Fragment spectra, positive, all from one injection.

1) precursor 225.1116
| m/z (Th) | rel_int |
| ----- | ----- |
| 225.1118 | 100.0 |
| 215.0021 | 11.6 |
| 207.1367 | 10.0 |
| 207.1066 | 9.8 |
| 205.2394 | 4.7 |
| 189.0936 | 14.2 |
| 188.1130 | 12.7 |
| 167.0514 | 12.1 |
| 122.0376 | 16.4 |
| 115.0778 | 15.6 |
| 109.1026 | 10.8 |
Tentative composition C12H17O4+. It comes off at 105 s.

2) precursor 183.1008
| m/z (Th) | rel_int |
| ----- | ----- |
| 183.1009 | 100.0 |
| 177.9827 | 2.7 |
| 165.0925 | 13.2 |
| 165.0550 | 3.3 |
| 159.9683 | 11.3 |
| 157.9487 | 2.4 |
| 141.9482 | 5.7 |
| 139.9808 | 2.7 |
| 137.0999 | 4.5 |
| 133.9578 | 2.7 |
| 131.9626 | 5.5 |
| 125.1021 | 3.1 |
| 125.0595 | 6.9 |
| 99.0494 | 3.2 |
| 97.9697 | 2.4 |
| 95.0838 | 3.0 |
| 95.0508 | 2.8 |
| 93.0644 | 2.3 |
Ion formula C10H15O3+; adduct and structure open. It comes off at 110 s.

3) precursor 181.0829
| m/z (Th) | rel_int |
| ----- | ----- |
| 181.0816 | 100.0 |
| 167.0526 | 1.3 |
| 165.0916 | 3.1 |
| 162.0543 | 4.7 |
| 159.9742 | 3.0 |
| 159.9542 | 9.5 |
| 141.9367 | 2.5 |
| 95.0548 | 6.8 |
Tentative composition C8H14NaO3+. Another ion of the same compound would help confirm this. It comes off at 99 s.

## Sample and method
Organism or sample type: Homo sapiens
Instrument: maXis
Run details: extract: 80% methanol; method: reverse phase C18, positive ESI, maXis II; treatment: decomposition of donor body outdoors; material: skin swab; clinical group: deceased
Dataset: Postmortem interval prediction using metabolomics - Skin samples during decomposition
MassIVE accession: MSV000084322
